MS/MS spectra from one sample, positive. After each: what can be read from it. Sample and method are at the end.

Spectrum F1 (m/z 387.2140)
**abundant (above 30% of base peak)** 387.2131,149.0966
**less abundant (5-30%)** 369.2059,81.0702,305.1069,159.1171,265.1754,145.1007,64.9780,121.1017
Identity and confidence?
Best ion formula, uncertain: C21H32NaO5+. Another ion of the same compound would help confirm this. Confidence 0.64. RT = 5.5 min.
Fragment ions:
  m/z 81.0702 C6H9+
  m/z 121.1017 C9H13+
  m/z 145.1007 C11H13+
  m/z 149.0966 C10H13O+
  m/z 159.1171 C12H15+
  m/z 369.2059 C21H30NaO4+ (loss of H2O)
  m/z 387.2131 precursor

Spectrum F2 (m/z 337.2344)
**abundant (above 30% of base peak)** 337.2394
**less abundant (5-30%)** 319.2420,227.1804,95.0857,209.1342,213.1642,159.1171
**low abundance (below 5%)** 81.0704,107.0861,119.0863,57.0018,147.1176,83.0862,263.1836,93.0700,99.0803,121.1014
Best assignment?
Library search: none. Formula: undetermined. Low-mass fragments fit 121.1014 C9H13+, 119.0863 C9H11+, 107.0861 C8H11+, 95.0857 C7H11+, 93.0700 C7H9+, 83.0862 C6H11+, 81.0704 C6H9+. RT = 5.6 min

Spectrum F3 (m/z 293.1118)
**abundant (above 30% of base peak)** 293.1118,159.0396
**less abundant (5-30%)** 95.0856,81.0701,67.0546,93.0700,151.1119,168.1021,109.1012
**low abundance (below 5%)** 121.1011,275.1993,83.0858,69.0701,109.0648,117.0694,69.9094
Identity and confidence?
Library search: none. Formula candidates: C14H17N2O5+ (92% of fragment height). Low-mass fragments fit 151.1119 C10H15O+, 121.1011 C9H13+, 109.1012 C8H13+, 95.0856 C7H11+, 93.0700 C7H9+, 81.0701 C6H9+, 67.0546 C5H7+. RT = 5.6 min

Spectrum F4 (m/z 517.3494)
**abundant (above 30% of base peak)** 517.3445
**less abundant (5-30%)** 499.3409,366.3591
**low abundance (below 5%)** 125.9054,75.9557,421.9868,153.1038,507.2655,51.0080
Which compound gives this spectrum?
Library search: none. Formula candidates: C26H49N2O8+ (45% of fragment height). Neutral losses: H2O to 499.3409. RT = 5.6 min

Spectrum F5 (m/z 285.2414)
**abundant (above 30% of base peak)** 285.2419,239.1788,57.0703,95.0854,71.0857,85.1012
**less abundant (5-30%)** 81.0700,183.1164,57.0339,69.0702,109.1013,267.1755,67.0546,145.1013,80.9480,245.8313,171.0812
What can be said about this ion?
Ion formula C17H33O3+; adduct and structure open. Likely class: Glycerolipids. Confidence 1.00. RT = 5.6 min.
Fragment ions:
  m/z 57.0339 C3H5O+
  m/z 57.0703 C4H9+
  m/z 67.0546 C5H7+
  m/z 69.0702 C5H9+
  m/z 71.0857 C5H11+
  m/z 81.0700 C6H9+
  m/z 85.1012 C6H13+
  m/z 95.0854 C7H11+
  m/z 109.1013 C8H13+
  m/z 145.1013 C11H13+
  m/z 285.2419 precursor

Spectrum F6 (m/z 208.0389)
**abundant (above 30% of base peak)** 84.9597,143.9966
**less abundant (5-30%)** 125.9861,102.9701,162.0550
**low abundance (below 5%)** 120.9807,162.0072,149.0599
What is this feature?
Reads as calcium adduct ion (CaC7H10N3O2+). Confidence 0.80. RT = 5.6 min

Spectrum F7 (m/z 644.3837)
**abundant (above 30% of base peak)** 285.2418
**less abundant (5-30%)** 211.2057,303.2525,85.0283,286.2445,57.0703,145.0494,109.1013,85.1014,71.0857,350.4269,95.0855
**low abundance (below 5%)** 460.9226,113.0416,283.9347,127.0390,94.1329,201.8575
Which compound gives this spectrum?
Best ion formula, uncertain: C29H58NO14+. RT = 5.6 min.
Fragment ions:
  m/z 57.0703 C4H9+
  m/z 71.0857 C5H11+
  m/z 85.0283 C4H5O2+
  m/z 85.1014 C6H13+
  m/z 95.0855 C7H11+
  m/z 109.1013 C8H13+
  m/z 127.0390 C6H7O3+
  m/z 145.0494 C6H9O4+
  m/z 211.2057 C14H27O+
  m/z 285.2418 C17H33O3+
  m/z 303.2525 C17H35O4+

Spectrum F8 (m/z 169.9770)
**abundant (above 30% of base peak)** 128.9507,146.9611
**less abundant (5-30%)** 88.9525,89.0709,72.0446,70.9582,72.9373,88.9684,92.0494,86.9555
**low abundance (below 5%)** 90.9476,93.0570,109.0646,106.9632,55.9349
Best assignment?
Reads as inorganic or metal-containing ion. Confidence 0.80. RT = 5.7 min

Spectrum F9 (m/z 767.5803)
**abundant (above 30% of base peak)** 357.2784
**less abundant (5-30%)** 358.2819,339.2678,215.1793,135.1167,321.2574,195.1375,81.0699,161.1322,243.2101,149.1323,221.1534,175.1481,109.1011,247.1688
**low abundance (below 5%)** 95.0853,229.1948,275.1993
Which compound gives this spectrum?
Tentatively CC(CCC(=O)OC1CCC2(C)C(CCC3C2CC(O)C2(C)C(C(C)CCC(=O)O)CCC32)C1)C1CCC2C3CCC4CC(O)CCC4(C)C3CC(O)C12C or a related isomer (C48H78O7, [M+H]+). Likely class: Steroids and steroid derivatives. Confidence 0.51. RT = 5.8 min.
Fragment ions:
  m/z 81.0699 C6H9+
  m/z 95.0853 C7H11+
  m/z 109.1011 C8H13+
  m/z 135.1167 C10H15+
  m/z 149.1323 C11H17+
  m/z 161.1322 C12H17+
  m/z 175.1481 C13H19+
  m/z 195.1375 C12H19O2+
  m/z 215.1793 C16H23+
  m/z 221.1534 C14H21O2+
  m/z 229.1948 C17H25+
  m/z 243.2101 C18H27+
  m/z 247.1688 C16H23O2+
  m/z 275.1993 C18H27O2+
  m/z 321.2574 C24H33+
  m/z 339.2678 C24H35O+
  m/z 357.2784 C24H37O2+

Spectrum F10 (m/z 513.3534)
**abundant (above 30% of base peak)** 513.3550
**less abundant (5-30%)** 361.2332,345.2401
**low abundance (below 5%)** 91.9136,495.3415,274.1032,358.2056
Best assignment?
Likely formula C30H50O5 ([M+Na]+, ion C30H50NaO5+). A better scan would help confirm this. Confidence 0.71. RT = 5.8 min.
Fragment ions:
  m/z 345.2401 C20H34NaO3+
  m/z 361.2332 C20H34NaO4+
  m/z 513.3550 precursor

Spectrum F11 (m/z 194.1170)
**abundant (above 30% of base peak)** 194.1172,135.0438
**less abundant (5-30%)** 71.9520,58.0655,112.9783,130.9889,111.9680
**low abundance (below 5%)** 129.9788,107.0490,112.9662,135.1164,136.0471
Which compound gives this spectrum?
Likely formula C11H16NO2 ([M]+, ion C11H16NO2+). Confidence 0.81. RT = 5.8 min.
Fragment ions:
  m/z 58.0655 C3H8N+
  m/z 107.0490 C7H7O+ (loss of C4H9NO)
  m/z 135.0438 C8H7O2+ (loss of C3H9N)
  m/z 194.1172 precursor
Structure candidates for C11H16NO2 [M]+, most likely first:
  (4-carboxyphenyl)methyl-trimethylazanium, C[N+](C)(C)Cc1ccc(C(=O)O)cc1 0.48
  (3-carboxyphenyl)methyl-trimethylazanium, C[N+](C)(C)Cc1cccc(C(=O)O)c1 0.03
  none of these 0.49

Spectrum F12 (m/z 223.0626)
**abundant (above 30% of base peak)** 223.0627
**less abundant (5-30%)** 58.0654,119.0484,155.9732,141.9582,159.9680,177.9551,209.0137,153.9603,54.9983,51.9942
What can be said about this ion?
Reads as inorganic or metal-containing ion. A better scan would help confirm this. Confidence 0.77. RT = 5.9 min

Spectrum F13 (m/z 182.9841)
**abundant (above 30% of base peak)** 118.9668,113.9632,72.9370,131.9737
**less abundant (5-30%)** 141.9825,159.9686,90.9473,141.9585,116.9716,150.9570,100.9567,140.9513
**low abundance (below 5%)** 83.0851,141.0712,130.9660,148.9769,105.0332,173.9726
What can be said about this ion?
Reads as inorganic or metal-containing ion. Confidence 0.80. RT = 5.9 min

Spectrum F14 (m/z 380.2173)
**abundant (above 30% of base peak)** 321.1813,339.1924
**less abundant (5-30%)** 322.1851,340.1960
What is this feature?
Best ion formula, uncertain: C22H31NNaO3+. Another ion of the same compound would help confirm this. Confidence 0.59. RT = 5.9 min.
Fragment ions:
  m/z 321.1813 C20H26NaO2+ (loss of C2H5NO)
  m/z 339.1924 C20H28NaO3+ (loss of C2H3N)

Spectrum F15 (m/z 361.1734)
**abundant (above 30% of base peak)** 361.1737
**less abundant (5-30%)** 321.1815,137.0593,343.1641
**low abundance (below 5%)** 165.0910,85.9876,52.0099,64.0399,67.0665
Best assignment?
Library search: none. Formula candidates: C19H25N2O5+ (86% of fragment height). Neutral losses: H2O to 343.1641. RT = 5.9 min

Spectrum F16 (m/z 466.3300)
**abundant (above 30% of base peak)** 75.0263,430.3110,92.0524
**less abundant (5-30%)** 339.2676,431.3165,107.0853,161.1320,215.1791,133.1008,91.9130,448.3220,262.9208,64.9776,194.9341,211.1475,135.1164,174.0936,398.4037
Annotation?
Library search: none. Formula: undetermined. Neutral losses: 2 H2O to 430.3110. Low-mass fragments fit 161.1320 C12H17+, 135.1164 C10H15+, 133.1008 C10H13+, 107.0853 C8H11+. RT = 5.9 min

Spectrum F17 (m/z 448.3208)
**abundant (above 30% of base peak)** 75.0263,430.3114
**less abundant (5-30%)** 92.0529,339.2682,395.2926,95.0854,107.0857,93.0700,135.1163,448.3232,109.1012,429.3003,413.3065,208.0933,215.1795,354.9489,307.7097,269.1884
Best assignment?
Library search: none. Formula: undetermined. Neutral losses: H2O to 430.3114. Low-mass fragments fit 135.1163 C10H15+, 109.1012 C8H13+, 107.0857 C8H11+, 95.0854 C7H11+, 93.0700 C7H9+. RT = 6.0 min

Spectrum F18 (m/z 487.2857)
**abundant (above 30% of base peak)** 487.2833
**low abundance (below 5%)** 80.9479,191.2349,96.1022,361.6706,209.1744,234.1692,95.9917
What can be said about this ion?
Best ion formula, uncertain: C27H44NaO4S+. Another ion of the same compound would help confirm this. RT = 6.0 min

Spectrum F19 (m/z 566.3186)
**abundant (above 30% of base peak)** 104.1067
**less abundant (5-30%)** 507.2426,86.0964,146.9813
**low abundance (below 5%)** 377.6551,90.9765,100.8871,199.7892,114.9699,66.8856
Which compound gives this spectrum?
A weak lead: LPC 20:4, C28H50NO7P, [M+Na]+. Confidence 0.54. RT = 6.0 min.
Fragment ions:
  m/z 86.0964 C5H12N+
  m/z 104.1067 C5H14NO+
  m/z 146.9813 C2H5NaO4P+

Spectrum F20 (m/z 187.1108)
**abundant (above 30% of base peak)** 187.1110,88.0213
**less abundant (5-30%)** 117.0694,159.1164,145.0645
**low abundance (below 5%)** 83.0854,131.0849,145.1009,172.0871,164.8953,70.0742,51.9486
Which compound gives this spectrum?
Ion formula C13H15O+; adduct and structure open. Confidence 0.99. RT = 6.0 min.
Fragment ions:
  m/z 83.0854 C6H11+
  m/z 117.0694 C9H9+ (loss of C4H6O)
  m/z 131.0849 C10H11+ (loss of C3H4O)
  m/z 145.0645 C10H9O+ (loss of C3H6)
  m/z 145.1009 C11H13+ (loss of C2H2O)
  m/z 159.1164 C12H15+ (loss of CO)
  m/z 187.1110 precursor

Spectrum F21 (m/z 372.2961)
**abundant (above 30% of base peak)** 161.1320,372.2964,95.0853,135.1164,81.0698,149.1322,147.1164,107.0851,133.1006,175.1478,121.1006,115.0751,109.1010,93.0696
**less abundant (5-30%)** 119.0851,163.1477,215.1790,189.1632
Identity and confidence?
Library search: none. Formula: undetermined. Low-mass fragments fit 163.1477 C12H19+, 161.1320 C12H17+, 149.1322 C11H17+, 147.1164 C11H15+, 135.1164 C10H15+, 133.1006 C10H13+, 121.1006 C9H13+, 119.0851 C9H11+, 109.1010 C8H13+, 107.0851 C8H11+, 95.0853 C7H11+, 93.0696 C7H9+, 81.0698 C6H9+. RT = 6.1 min

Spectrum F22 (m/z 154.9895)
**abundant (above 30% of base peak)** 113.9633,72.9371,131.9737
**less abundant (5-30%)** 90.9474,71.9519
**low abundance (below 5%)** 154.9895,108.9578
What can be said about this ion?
Reads as inorganic or metal-containing ion. Confidence 0.80. RT = 6.1 min

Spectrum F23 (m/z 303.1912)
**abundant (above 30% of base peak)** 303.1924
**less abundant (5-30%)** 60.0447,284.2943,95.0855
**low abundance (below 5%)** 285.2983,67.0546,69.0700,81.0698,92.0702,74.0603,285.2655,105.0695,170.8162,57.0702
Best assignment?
Best ion formula, uncertain: C14H27N2O5+. The call may need more than this one scan. Confidence 0.74. RT = 6.1 min.
Fragment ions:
  m/z 57.0702 C4H9+
  m/z 60.0447 C2H6NO+
  m/z 67.0546 C5H7+
  m/z 69.0700 C5H9+
  m/z 74.0603 C3H8NO+
  m/z 81.0698 C6H9+
  m/z 92.0702 C3H10NO2+
  m/z 95.0855 C7H11+
  m/z 105.0695 C8H9+
  m/z 303.1924 precursor
Structure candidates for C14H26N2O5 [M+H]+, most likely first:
  9-[[(1S)-4-amino-1-carboxybutyl]amino]-9-oxononanoic acid, NCCCC(NC(=O)CCCCCCCC(=O)O)C(=O)O 0.18
  none of these 0.82

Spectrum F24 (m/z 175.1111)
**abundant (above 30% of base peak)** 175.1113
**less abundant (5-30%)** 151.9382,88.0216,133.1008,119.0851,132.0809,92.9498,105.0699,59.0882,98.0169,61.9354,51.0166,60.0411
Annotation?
Ion formula C12H15O+; adduct and structure open. A better scan would help confirm this. RT = 6.1 min

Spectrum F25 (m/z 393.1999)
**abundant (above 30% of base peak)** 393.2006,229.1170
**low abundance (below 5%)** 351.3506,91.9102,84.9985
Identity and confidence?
Best ion formula, uncertain: C20H29N2O6+. A better scan would help confirm this. RT = 6.2 min

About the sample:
Organism: Rattus norvegicus
Acquired on: Q Exactive
Preparation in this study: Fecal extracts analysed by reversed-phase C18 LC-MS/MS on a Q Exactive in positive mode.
Run details: treatment: control diet; setting: normal light-dark cycle; material: feces
Data set: ONR Primary - Rat - fecal
